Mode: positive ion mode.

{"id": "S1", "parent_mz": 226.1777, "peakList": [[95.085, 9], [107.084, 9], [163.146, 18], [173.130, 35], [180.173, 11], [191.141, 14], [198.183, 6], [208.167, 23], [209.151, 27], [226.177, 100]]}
Neutral losses: NH3 to 209.151, H2O to 208.167, H2O + NH3 to 191.141, CH2O2 to 180.173. Formula candidates: C11H25NNaO2+, score 0.19. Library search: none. Observed at 28.6 min.

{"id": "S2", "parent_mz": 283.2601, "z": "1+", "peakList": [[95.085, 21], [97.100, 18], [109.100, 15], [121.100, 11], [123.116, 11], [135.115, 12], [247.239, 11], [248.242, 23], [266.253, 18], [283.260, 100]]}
Neutral losses: 2 H2O to 247.239. No confident formula. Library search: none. Observed at 28.6 min.

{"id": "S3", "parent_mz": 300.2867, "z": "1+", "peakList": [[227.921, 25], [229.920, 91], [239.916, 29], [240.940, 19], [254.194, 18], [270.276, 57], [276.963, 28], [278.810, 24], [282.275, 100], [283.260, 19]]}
Neutral losses: NH3 to 283.260, H2O to 282.275, CH2O to 270.276. No confident formula. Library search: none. Observed at 28.6 min.

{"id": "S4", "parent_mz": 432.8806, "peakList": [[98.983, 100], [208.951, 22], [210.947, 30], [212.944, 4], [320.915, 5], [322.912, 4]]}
Likely inorganic or metal-containing ion. Observed at 28.9 min.

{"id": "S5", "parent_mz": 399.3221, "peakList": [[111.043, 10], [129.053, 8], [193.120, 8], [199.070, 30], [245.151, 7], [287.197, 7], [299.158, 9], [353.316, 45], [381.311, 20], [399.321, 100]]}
Neutral losses: H2O to 381.311, CH2O2 to 353.316. No confident formula. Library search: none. Observed at 29.4 min.

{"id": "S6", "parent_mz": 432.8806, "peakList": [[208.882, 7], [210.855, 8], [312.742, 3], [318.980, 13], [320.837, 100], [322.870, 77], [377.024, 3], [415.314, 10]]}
Likely inorganic or metal-containing ion. This scan alone may not settle the call. Observed at 30.0 min.

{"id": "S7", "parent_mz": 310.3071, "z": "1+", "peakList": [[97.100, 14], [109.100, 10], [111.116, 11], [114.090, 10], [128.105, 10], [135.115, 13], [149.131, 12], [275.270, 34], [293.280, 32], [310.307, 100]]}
Neutral losses: NH3 to 293.280, H2O + NH3 to 275.270. No confident formula. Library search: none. Observed at 30.6 min.

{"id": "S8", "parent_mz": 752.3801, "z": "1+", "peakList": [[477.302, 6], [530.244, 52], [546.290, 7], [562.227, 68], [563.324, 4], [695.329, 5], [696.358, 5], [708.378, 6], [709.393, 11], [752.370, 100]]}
Formula candidates: C33H58N3O16+, score 0.13. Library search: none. Observed at 31.0 min.

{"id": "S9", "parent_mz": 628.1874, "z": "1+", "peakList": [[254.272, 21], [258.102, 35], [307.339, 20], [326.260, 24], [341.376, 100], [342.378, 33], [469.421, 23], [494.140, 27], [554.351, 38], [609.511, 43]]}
Best ion formula, uncertain: C27H34NO16+. This scan alone may not settle the call. Observed at 31.3 min.

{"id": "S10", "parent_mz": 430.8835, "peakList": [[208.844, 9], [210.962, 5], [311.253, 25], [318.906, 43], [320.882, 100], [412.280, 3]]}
Likely inorganic or metal-containing ion. Observed at 31.3 min.

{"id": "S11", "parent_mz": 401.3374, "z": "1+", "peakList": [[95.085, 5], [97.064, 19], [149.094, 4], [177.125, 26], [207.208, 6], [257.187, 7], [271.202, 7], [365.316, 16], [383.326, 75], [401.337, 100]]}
Best ion formula, uncertain: C22H45N2O4+. This scan alone may not settle the call. Observed at 31.5 min.
Peak assignments: m/z 257.187 C13H25N2O3+ loss of C9H20O; m/z 271.202 C14H27N2O3+ loss of C8H18O; m/z 365.316 C22H41N2O2+ loss of 2 H2O; m/z 383.326 C22H43N2O3+ loss of H2O; m/z 401.337 C22H45N2O4+ precursor

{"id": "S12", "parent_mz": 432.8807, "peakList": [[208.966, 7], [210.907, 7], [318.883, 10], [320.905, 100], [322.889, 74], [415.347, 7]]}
Likely inorganic or metal-containing ion. This scan alone may not settle the call. Observed at 32.1 min.

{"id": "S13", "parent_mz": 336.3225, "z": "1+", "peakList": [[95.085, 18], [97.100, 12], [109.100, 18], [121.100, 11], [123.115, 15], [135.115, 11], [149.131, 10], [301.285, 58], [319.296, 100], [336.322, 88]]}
Neutral losses: NH3 to 319.296, H2O + NH3 to 301.285. No confident formula. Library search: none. Observed at 32.4 min.

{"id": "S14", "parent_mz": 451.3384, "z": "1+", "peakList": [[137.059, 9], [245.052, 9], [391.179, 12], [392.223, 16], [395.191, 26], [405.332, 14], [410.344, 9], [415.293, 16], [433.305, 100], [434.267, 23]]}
Neutral losses: CH2O2 to 405.332. Formula candidates: C22H47N2O7+, score 0.37. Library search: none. Observed at 33.1 min.

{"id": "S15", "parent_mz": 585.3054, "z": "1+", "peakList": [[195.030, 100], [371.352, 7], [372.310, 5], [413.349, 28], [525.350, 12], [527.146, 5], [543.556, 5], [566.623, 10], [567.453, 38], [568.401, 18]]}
Best ion formula, uncertain: C33H45O9+. Observed at 33.1 min.

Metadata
Organism: Homo sapiens
Mass spectrometer: LTQ Orbitrap Velos
Study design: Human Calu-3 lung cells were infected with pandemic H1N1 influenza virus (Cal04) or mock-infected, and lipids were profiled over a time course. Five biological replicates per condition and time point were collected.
Sample metadata: strain: Calu-3; material: cultured lung cells, lipid extract; method: lipidomics LC-MS/MS, positive mode, C18 column, LTQ Orbitrap Velos; treatment: mock infection; time: 24 h; extract: MPLEx chloroform/methanol, organic phase (lipids)
Dataset: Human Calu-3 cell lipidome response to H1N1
Keywords: omics, lipidomics, H7N9
MassIVE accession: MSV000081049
